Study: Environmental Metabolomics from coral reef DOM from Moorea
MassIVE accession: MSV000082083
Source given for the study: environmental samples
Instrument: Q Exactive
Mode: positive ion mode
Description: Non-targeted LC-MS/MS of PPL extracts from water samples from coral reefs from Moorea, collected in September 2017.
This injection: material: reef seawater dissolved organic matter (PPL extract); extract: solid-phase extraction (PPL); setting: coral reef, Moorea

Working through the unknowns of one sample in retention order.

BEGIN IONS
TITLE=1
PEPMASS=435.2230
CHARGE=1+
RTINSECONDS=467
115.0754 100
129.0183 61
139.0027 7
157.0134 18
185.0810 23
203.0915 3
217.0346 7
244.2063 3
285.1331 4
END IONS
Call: Fragments with one fitting formula: 157.0134 C6H5O5+, 129.0183 C5H5O4+, 115.0754 C6H11O2+. No formula scored well. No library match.

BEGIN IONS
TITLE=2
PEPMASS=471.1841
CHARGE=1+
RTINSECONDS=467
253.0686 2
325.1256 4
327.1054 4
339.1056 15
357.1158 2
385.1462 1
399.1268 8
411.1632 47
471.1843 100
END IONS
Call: No formula scored well. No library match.

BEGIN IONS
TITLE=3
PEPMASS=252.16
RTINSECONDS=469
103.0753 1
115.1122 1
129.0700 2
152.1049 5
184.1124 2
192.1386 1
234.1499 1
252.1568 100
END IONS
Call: Fragments with one fitting formula: 115.1122 C7H15O+, 103.0753 C5H11O2+. No formula scored well. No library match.
